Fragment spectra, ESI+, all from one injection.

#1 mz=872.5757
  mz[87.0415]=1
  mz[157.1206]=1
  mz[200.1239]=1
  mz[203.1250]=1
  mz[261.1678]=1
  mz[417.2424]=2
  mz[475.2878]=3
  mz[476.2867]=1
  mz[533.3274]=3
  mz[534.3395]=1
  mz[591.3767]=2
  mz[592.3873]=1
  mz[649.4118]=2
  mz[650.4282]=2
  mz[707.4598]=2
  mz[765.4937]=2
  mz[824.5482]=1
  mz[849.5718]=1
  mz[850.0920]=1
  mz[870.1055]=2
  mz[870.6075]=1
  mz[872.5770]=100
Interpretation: Best ion formula, uncertain: C50H83NO9P+. A better scan would help confirm this. tR 656 s.

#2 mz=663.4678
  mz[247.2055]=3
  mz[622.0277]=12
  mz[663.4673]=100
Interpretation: Best ion formula, uncertain: C33H68NaO11+. Another ion of the same compound would help confirm this. tR 486 s.

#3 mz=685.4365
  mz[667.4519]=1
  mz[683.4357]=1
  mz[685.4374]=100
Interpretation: The ion is C42H63NaO4P+. Another ion of the same compound would help confirm this. tR 708 s.

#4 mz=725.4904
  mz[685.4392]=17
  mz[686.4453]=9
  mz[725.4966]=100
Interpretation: Best ion formula, uncertain: C39H73NaO8P+. What was isolated is the M+2 isotope of that ion. tR 758 s.

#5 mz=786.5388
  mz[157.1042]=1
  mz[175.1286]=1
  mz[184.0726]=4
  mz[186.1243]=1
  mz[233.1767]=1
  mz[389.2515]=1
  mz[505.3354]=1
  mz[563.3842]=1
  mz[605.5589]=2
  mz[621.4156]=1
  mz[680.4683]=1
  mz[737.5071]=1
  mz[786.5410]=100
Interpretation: Best ion formula, uncertain: C44H78NNaO7P+. Another ion of the same compound would help confirm this. tR 608 s.

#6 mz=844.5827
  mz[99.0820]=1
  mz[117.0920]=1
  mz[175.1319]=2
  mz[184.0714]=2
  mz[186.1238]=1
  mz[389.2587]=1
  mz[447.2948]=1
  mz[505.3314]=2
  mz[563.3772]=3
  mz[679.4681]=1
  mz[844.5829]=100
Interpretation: Best ion formula, uncertain: C49H83NO8P+. A better scan would help confirm this. tR 630 s.

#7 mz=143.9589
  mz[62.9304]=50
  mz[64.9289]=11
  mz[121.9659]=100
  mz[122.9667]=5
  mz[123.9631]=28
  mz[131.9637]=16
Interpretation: Reads as inorganic or metal-containing ion. tR 732 s.

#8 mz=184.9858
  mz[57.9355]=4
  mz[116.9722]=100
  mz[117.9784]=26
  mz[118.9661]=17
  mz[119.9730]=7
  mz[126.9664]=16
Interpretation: Reads as inorganic or metal-containing ion. tR 675 s.

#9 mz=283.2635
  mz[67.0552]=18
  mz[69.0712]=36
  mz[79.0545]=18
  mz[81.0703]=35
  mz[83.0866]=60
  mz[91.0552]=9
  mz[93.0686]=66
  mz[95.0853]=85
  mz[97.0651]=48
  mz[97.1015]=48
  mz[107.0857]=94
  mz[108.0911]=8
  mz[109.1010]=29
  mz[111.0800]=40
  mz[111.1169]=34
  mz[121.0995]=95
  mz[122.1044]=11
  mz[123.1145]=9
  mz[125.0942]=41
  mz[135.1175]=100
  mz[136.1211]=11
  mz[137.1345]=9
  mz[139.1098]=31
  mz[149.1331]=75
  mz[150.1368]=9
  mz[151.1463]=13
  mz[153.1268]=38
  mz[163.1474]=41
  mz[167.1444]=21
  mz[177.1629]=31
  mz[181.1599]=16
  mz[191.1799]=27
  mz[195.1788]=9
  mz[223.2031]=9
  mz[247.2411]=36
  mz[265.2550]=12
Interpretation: Mass differences fit 2 H2O to 247.2411. Fragments with one fitting formula: 97.1015 C7H13+, 97.0651 C6H9O+, 95.0853 C7H11+. Formula: undetermined. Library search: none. tR 460 s.

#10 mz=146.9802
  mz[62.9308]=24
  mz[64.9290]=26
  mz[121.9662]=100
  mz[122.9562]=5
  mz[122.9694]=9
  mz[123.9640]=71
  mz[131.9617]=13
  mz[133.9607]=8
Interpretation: Reads as inorganic or metal-containing ion. tR 714 s.

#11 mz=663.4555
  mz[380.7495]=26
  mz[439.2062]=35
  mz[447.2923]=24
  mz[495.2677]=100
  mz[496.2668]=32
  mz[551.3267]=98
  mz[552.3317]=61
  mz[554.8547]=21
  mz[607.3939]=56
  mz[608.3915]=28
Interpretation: Mass differences fit C4H8 to 607.3939. The ion is C42H64O4P+. A better scan would help confirm this. tR 711 s.

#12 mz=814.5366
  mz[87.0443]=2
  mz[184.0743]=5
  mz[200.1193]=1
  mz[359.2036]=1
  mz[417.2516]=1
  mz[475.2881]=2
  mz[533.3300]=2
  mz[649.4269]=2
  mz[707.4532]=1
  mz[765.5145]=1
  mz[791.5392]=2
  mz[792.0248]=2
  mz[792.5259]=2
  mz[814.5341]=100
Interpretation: Best ion formula, uncertain: C47H77NO8P+. A better scan would help confirm this. tR 636 s.

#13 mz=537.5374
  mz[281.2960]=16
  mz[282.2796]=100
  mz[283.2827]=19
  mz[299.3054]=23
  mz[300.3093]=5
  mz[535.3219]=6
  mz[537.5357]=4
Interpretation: Tentatively N-[2-(hexadecanoylamino)ethyl]hexadecanamide, CCCCCCCCCCCCCCCC(=O)NCCNC(=O)CCCCCCCCCCCCCCC or a related isomer (C34H68N2O2, [M+H]+). A better scan would help confirm this. tR 718 s.
Structure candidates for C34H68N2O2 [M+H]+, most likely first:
N-[2-(hexadecanoylamino)ethyl]hexadecanamide, CCCCCCCCCCCCCCCC(=O)NCCNC(=O)CCCCCCCCCCCCCCC 59%
none of these 41%

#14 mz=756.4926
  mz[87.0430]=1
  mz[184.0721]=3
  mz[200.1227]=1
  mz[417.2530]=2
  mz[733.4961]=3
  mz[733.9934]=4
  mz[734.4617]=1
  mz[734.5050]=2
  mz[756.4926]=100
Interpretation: Best ion formula, uncertain: C44H71NO7P+. A better scan would help confirm this. tR 616 s.

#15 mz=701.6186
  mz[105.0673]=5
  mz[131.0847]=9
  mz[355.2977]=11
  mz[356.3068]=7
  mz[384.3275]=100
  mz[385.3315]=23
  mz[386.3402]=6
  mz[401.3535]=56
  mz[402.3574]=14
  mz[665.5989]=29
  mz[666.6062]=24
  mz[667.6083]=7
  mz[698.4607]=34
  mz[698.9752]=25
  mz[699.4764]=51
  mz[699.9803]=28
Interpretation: Mass differences fit 2 H2O to 665.5989. Best ion formula, uncertain: C44H81N2O4+. tR 576 s.

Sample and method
Source given for the study: food metagenome
Mass spectrometer: maXis
Study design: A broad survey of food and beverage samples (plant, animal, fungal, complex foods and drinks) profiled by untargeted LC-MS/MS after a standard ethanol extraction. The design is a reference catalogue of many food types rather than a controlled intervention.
This injection: method: C18 reverse phase UHPLC, ESI positive, Bruker maXis impact HD; extract: ethanol-water (19:1); material: Cheese_cow_soft_not_bloomy; setting: solid material, frozen
Dataset: GFOP - Food - Beverage - Data set 1
